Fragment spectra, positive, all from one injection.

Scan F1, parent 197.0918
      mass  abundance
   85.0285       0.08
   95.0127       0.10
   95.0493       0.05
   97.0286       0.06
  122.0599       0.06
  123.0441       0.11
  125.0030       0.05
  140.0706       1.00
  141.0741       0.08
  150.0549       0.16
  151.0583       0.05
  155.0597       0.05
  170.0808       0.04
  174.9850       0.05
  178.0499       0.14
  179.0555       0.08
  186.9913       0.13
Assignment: Ion formula C9H13N2O3+; adduct and structure open. This scan alone may not settle the call. (p = 0.97). RT = 0.5 min.
Assigned peaks: 85.0285 C4H5O2+ loss of C5H8N2O; 95.0127 C5H3O2+ loss of C4H10N2O; 95.0493 C6H7O+ loss of C3H6N2O2; 97.0286 C5H5O2+ loss of C4H8N2O; 122.0599 C7H8NO+ loss of C2H5NO2; 123.0441 C7H7O2+ loss of C2H6N2O; 140.0706 C7H10NO2+ loss of C2H3NO; 150.0549 C8H8NO2+ loss of CH5NO; 170.0808 C8H12NO3+ loss of HCN

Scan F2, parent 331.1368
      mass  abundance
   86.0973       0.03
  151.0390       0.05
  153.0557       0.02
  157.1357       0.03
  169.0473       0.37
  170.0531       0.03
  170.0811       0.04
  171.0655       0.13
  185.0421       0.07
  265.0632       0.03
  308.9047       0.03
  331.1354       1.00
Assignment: Tentative composition C13H24NaO8+. (p = 0.51). RT = 0.6 min.
Assigned peaks: 151.0390 C8H7O3+ loss of C5H17NaO5; 153.0557 C8H9O3+ loss of C5H15NaO5; 169.0473 C6H10NaO4+ loss of C7H14O4; 171.0655 C8H11O4+ loss of C5H13NaO4; 185.0421 C6H10NaO5+ loss of C7H14O3; 331.1354 C13H24NaO8+ precursor

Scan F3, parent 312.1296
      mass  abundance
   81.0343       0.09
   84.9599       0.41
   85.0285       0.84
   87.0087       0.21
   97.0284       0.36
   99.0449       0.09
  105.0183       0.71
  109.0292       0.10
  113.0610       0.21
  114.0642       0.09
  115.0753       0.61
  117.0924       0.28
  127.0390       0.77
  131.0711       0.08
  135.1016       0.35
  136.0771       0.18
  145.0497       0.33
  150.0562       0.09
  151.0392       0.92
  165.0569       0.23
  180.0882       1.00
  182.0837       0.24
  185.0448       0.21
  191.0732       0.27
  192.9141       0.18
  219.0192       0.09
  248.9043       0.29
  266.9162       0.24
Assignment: C11H22NO9+; most likely C11H18O9 as [M+NH4]+. No structure assigned. (p = 0.96). RT = 0.6 min.
Chance of each structure for C11H18O9 [M+NH4]+: 19% CCOC1OC(COC(=O)CC(=O)O)C(O)C(O)C1O (in silico); 81% something else
Assigned peaks: 81.0343 C5H5O+; 85.0285 C4H5O2+; 87.0087 C3H3O3+; 97.0284 C5H5O2+; 99.0449 C5H7O2+; 105.0183 C3H5O4+; 109.0292 C6H5O2+; 115.0753 C6H11O2+ loss of C5H11NO7; 127.0390 C6H7O3+ loss of C5H15NO6; 131.0711 C6H11O3+ loss of C5H11NO6; 135.1016 C6H15O3+ loss of C5H7NO6; 145.0497 C6H9O4+ loss of C5H13NO5; 151.0392 C8H7O3+ loss of C3H15NO6; 185.0448 C8H9O5+ loss of C3H13NO4

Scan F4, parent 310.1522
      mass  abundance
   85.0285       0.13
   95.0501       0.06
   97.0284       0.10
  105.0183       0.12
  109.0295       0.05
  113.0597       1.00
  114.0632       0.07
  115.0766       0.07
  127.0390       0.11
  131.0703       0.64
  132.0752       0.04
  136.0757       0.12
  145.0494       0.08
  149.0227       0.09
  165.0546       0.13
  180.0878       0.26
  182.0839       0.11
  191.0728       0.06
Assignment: Fragments with one fitting formula: 136.0757 C8H10NO+, 131.0703 C6H11O3+, 113.0597 C6H9O2+, 105.0183 C3H5O4+, 97.0284 C5H5O2+, 85.0285 C4H5O2+. RT = 0.6 min

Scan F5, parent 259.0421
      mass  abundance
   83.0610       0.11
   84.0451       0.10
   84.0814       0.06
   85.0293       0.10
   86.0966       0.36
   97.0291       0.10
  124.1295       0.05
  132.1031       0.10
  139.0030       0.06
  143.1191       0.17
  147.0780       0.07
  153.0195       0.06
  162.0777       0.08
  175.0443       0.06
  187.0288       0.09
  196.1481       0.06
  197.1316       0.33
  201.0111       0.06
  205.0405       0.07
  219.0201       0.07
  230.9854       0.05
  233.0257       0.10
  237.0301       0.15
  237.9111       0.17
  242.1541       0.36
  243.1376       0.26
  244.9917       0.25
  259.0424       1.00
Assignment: No confident match or formula. RT = 0.6 min

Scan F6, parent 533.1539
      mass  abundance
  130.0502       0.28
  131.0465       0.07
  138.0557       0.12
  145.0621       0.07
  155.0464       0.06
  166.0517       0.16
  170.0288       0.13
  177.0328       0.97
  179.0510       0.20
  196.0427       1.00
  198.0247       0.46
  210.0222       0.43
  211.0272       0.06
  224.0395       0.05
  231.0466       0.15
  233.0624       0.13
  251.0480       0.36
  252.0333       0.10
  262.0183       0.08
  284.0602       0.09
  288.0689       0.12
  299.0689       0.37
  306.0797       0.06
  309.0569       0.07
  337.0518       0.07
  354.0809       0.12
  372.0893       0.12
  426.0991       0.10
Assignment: C20H29N4O11S+; most likely C20H28N4O11S as [M+H]+. No structure assigned. Likely class: Carboxylic acids and derivatives. (p = 0.81). RT = 1.3 min.
Assigned peaks: 130.0502 C5H8NO3+; 138.0557 C7H8NO2+; 170.0288 C3H8NO7+; 179.0510 C8H9N3S+•; 196.0427 C9H10NO2S+; 198.0247 C4H8NO8+; 210.0222 C9H8NO3S+; 224.0395 C6H10NO8+; 231.0466 C4H11N2O9+; 252.0333 C11H10NO4S+; 288.0689 C15H14NO3S+; 299.0689 C12H15N2O5S+; 306.0797 C15H16NO4S+; 309.0569 C9H13N2O10+; 337.0518 C10H13N2O11+ loss of C10H16N2S; 372.0893 C19H18NO5S+ loss of CH11N3O6

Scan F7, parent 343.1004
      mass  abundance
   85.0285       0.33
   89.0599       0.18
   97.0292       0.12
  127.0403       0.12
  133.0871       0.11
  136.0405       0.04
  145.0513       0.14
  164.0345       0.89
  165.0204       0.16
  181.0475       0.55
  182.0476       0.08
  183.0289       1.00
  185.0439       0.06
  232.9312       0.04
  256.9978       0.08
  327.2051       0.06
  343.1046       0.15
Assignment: Tentative composition C13H20NaO9+. (p = 0.51). RT = 1.4 min.
Assigned peaks: 85.0285 C4H5O2+; 89.0599 C4H9O2+; 97.0292 C5H5O2+; 181.0475 C7H10NaO4+ loss of C6H10O5; 183.0289 C8H7O5+ loss of C5H13NaO4; 185.0439 C8H9O5+ loss of C5H11NaO4

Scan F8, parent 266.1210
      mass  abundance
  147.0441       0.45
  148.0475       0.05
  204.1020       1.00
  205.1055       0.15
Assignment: C14H20NO2S+; most likely C14H20NO2S as [M]+. No structure assigned. (p = 0.87). RT = 1.5 min.
Chance of each structure for C14H20NO2S [M]+: 24% C[S+](C)CCCNC(=O)C=Cc1ccc(O)cc1 (in silico); 76% something else
Assigned peaks: 147.0441 C9H7O2+ loss of C5H13NS; 204.1020 C12H14NO2+ loss of C2H6S

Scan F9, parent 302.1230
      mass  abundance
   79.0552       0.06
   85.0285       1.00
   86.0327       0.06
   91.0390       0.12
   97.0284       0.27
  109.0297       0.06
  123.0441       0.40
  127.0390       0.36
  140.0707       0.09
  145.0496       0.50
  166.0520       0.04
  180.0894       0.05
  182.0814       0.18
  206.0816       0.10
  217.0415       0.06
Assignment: [M+NH4]+ of C13H16O7; a weak lead is Benzoyl-beta-D-glucoside, O=C(OC1OC(CO)C(O)C(O)C1O)c1ccccc1 or something close to it. Likely class: Organooxygen compounds. (p = 0.68). RT = 1.8 min.
Chance of each structure for C13H16O7 [M+NH4]+: 68% Benzoyl-beta-D-glucoside, O=C(OC1OC(CO)C(O)C(O)C1O)c1ccccc1; 3% O=C(OC(CO)C1OC(O)C(O)C1O)c1ccccc1; 29% something else
Assigned peaks: 79.0552 C6H7+; 85.0285 C4H5O2+; 91.0390 C3H7O3+; 97.0284 C5H5O2+; 123.0441 C7H7O2+ loss of C6H13NO5; 127.0390 C6H7O3+ loss of C7H13NO4; 145.0496 C6H9O4+ loss of C7H11NO3; 182.0814 C9H12NO3+ loss of C4H8O4; 206.0816 C11H12NO3+ loss of C2H8O4

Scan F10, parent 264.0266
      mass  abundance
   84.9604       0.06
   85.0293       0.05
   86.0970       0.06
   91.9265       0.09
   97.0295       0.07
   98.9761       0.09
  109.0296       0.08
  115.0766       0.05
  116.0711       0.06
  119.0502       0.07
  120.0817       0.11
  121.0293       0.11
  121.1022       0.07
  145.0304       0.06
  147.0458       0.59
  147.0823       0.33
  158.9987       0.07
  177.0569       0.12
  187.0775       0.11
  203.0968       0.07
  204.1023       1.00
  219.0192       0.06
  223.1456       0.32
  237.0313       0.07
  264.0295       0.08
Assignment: Fragments with one fitting formula: 116.0711 C5H10NO2+. RT = 1.9 min

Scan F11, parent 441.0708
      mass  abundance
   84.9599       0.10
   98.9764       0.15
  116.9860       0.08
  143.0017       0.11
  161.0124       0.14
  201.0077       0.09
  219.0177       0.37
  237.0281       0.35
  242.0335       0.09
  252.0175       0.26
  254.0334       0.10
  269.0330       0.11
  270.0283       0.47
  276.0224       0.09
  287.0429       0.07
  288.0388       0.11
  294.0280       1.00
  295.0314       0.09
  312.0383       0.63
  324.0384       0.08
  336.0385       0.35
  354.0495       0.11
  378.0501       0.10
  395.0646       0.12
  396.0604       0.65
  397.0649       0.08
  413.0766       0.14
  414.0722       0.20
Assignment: Reads as metal adduct ion. (p = 0.64). RT = 1.9 min

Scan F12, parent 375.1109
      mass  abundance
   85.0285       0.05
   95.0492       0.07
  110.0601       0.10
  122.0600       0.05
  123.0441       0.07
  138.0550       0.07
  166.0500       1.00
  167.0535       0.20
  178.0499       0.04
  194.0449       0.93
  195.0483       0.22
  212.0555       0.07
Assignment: Tentative composition C15H20NO10+. The selected precursor is its M+1 isotope peak. (p = 0.61). RT = 2.1 min

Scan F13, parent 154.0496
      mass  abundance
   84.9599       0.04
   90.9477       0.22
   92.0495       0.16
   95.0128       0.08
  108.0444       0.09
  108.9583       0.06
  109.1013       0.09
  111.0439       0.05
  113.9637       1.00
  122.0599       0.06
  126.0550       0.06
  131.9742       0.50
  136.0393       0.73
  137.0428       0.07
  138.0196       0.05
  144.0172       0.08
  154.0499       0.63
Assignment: C7H8NO3+; most likely C7H7NO3 as [M+H]+. No structure assigned. Some main peaks are unassigned, so the spectrum may be mixed. RT = 2.2 min

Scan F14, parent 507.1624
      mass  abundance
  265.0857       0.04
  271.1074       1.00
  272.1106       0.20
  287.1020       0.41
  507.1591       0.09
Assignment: Candidate ion formulas, none certain: C23H27N2O11+ (86% of fragment height). RT = 2.2 min

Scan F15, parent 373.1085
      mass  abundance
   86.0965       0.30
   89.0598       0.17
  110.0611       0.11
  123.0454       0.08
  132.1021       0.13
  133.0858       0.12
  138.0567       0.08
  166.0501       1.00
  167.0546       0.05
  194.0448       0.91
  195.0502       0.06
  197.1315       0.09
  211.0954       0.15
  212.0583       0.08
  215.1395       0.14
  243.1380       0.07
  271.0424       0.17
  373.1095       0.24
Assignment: Fragments with one fitting formula: 133.0858 C6H13O3+, 132.1021 C6H14NO2+, 89.0598 C4H9O2+, 86.0965 C5H12N+. RT = 2.3 min

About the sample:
Source: Zea mays
Instrument: Q-Exactive
Preparation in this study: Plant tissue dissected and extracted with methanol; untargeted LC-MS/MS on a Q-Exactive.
Sample metadata: extract: methanol; treatment: untreated control; material: corn plant tissue
Project: Corn-Bacillus Interaction V
Tags: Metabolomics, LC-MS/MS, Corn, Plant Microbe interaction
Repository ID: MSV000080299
